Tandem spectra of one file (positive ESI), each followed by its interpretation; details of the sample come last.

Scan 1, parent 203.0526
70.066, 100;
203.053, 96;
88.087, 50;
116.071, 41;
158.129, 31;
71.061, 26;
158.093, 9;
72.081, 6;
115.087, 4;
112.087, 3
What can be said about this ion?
Low-mass fragments fit 71.061 C3H7N2+. No formula scored well. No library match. Retention time: 0.2 min.

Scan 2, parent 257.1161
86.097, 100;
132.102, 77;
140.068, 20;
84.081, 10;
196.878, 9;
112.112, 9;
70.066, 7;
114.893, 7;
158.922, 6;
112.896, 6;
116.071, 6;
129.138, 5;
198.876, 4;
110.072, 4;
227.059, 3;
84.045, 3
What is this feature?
Low-mass fragments fit 112.112 C7H14N+, 86.097 C5H12N+, 84.081 C5H10N+, 70.066 C4H8N+. Possible markers: 86.097 (leucine or isoleucine immonium). No formula scored well. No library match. Retention time: 0.3 min.

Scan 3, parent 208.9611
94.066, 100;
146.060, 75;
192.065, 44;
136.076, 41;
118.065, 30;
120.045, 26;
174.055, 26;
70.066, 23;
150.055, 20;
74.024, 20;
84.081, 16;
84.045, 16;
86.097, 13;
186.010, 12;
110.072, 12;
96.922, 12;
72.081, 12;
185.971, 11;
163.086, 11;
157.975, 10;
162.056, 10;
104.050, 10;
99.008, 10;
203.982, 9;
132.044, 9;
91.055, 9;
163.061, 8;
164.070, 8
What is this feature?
No formula scored well. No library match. Retention time: 0.4 min.

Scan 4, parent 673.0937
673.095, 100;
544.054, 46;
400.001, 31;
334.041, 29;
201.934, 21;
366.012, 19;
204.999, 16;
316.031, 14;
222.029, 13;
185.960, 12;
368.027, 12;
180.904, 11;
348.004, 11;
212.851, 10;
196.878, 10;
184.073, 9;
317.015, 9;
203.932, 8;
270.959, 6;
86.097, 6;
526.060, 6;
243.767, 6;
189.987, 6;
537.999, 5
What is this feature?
Precursor loses C5H7NO3 to 544.054. Low-mass fragments fit 86.097 C5H12N+. No formula scored well. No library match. Retention time: 0.4 min.

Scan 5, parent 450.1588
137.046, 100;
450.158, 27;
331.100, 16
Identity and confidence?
Best ion formula, uncertain: C16H29NNaO12+. Another ion of the same compound would help confirm this. Estimated probability 0.68. Retention time: 0.4 min.

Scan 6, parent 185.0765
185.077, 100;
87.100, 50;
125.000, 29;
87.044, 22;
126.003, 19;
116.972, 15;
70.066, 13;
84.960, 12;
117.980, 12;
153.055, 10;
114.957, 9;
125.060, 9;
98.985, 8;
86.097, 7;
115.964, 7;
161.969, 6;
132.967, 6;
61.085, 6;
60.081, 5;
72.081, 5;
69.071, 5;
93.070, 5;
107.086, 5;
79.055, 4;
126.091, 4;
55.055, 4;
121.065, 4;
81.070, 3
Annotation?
Precursor loses C3H9N to 126.003, H3PO4 to 87.100. Ion formula C5H15NO4P+; adduct and structure open. The selected precursor is its M+1 isotope peak. Retention time: 0.5 min.

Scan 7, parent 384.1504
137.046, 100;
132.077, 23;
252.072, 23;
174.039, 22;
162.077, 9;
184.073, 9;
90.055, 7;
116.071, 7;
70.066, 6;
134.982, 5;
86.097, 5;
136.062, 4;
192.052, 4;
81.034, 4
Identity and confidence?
Low-mass fragments fit 116.071 C5H10NO2+, 90.055 C3H8NO2+, 70.066 C4H8N+. No formula scored well. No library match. Retention time: 0.5 min.

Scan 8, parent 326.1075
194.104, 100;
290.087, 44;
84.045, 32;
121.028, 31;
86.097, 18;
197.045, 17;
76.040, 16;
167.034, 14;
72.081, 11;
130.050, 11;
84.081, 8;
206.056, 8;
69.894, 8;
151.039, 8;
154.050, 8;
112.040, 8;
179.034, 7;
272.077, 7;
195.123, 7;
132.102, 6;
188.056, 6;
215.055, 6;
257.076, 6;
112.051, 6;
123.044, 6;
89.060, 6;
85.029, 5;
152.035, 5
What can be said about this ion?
[M+H]+ of C11H19NO10; best candidate, uncertain: N-Glycolylneuraminic acid, O=C(CO)NC1C(O)CC(O)(C(=O)O)OC1C(O)C(O)CO. Estimated probability 0.64. Retention time: 0.5 min.
Chance of each structure for C11H19NO10 [M+H]+: N-Glycolylneuraminic acid, O=C(CO)NC1C(O)CC(O)(C(=O)O)OC1C(O)C(O)CO, p=0.64; O=C(CO)NC1(O)C(O)CC(C(=O)O)OC1C(O)C(O)CO, p=0.06; NC1C(O)CC(O)(C(=O)OC(=O)CO)OC1C(O)C(O)CO, p=0.05; O=C(CO)NC(C(=O)C(=O)O)C(O)CC(O)C(O)C(O)CO, p=0.04; NC1C(O)CC(OC(=O)CO)(C(=O)O)OC1C(O)C(O)CO, p=0.03; something else, p=0.18

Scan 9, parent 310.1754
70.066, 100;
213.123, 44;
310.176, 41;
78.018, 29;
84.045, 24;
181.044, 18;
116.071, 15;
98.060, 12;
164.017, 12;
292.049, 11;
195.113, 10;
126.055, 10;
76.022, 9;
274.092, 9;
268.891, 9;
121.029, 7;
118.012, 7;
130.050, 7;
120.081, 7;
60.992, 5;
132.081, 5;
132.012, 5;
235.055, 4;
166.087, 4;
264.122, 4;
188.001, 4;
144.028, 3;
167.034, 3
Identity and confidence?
Likely Pro-Pro-Pro, O=C(O)C1CCCN1C(=O)C1CCCN1C(=O)C1CCCN1 or a close isomer (C15H23N3O4, [M+H]+). Estimated probability 0.73. Retention time: 0.5 min.
Chance of each structure for C15H23N3O4 [M+H]+: Pro-Pro-Pro, O=C(O)C1CCCN1C(=O)C1CCCN1C(=O)C1CCCN1, p=0.73; something else, p=0.27

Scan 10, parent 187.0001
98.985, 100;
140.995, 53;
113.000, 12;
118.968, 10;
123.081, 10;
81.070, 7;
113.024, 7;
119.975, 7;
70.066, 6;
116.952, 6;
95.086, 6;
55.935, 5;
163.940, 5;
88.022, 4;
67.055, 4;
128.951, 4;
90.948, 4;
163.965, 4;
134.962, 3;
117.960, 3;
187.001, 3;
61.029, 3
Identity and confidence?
Precursor loses CH2O2 to 140.995, C2H2O3 to 113.000. [M+H]+ of C3H7O7P; best candidate, uncertain: 3-phosphoglyceric acid, O=C(O)C(O)COP(=O)(O)O. Likely class: Organooxygen compounds. Estimated probability 0.56. Retention time: 0.6 min.
Chance of each structure for C3H7O7P [M+H]+: 3-phosphoglyceric acid, O=C(O)C(O)COP(=O)(O)O, p=0.56; 2-phosphoglyceric acid, O=C(O)C(CO)OP(=O)(O)O, p=0.15; something else, p=0.29

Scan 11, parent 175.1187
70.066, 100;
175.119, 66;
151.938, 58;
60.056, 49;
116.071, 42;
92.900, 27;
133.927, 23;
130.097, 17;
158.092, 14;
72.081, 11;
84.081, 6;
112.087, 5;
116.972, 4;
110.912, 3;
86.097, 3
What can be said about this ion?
Precursor loses NH3 to 158.092, CH3NO to 130.097. [M+H]+ of C6H14N4O2, probably Arginine, NC(N)=NCCCC(N)C(=O)O. Likely class: Carboxylic acids and derivatives. Estimated probability 0.88. Retention time: 0.6 min.
Chance of each structure for C6H14N4O2 [M+H]+: Arginine, NC(N)=NCCCC(N)C(=O)O, p=0.88; something else, p=0.12

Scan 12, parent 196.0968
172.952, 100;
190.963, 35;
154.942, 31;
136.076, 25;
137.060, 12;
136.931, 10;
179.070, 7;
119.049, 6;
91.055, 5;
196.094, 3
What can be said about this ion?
Precursor loses C2H4O2 to 136.076. Ion formula C10H14NO3+; adduct and structure open. Much of the strong signal is not assigned to this ion. Retention time: 0.7 min.

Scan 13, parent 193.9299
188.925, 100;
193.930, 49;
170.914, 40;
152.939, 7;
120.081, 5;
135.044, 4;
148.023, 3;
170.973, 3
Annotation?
Likely inorganic or metal-containing ion. Estimated probability 0.80. Retention time: 0.7 min.

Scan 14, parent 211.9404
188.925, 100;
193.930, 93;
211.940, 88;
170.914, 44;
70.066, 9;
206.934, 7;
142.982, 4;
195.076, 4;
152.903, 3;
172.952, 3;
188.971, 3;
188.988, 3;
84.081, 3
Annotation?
Likely inorganic or metal-containing ion. Estimated probability 0.80. Retention time: 0.7 min.

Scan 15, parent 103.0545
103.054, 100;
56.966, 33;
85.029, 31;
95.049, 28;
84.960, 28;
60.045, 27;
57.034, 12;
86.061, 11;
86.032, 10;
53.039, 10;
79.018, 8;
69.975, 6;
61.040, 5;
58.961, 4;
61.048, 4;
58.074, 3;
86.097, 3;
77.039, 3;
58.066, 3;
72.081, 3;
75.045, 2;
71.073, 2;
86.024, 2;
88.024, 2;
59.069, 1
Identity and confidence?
Ion formula C8H7+; adduct and structure open. This scan alone may not settle the call. Much of the strong signal is not assigned to this ion. Retention time: 0.8 min.

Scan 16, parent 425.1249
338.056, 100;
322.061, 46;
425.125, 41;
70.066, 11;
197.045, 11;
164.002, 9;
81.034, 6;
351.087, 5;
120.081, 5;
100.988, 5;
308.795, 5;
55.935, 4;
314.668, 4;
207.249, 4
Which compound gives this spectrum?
Low-mass fragments fit 120.081 C8H10N+, 81.034 C5H5O+, 70.066 C4H8N+. No formula scored well. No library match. Retention time: 0.8 min.

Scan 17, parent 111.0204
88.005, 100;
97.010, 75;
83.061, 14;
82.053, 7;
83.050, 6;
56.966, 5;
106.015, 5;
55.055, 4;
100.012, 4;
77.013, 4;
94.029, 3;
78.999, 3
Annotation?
No formula scored well. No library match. Retention time: 1.0 min.

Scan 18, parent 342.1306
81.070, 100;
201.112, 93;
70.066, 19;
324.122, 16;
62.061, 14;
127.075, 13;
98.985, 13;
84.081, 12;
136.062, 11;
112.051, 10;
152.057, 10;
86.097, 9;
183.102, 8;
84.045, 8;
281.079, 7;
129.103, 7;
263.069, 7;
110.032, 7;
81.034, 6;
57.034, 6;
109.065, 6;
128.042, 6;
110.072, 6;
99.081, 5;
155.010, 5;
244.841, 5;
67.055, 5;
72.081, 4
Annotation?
Precursor loses H2O to 324.122, C2H8NO4P to 201.112. Ion C12H25NO8P+, likely [M+H]+ of C12H24NO8P; structure open. Estimated probability 0.75. Retention time: 1.2 min.
Chance of each structure for C12H24NO8P [M+H]+: NCCOP(=O)(O)OCC(CO)OC(=O)CCCCCC=O (in silico), p=0.07; NCCOP(=O)(O)OCC(O)COC(=O)CCCCCC=O (in silico), p=0.07; something else, p=0.86

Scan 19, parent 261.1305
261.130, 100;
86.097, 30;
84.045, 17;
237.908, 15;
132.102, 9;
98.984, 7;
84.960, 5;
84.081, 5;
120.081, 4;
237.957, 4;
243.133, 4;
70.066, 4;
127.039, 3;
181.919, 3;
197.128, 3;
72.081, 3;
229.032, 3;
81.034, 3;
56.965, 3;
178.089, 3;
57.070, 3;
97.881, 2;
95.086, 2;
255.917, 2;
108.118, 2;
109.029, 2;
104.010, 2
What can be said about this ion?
Low-mass fragments fit 95.086 C7H11+, 81.034 C5H5O+, 57.070 C4H9+. No formula scored well. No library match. Retention time: 1.2 min.

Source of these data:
Species: Golden Syrian hamster
Acquired on: Q Exactive Plus
Preparation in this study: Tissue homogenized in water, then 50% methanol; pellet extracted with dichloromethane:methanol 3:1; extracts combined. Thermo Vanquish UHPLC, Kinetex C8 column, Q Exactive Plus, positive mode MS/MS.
Health: uninfected
Method: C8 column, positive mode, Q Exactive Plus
Material: spleen
Treatment: no antibiotics
Project: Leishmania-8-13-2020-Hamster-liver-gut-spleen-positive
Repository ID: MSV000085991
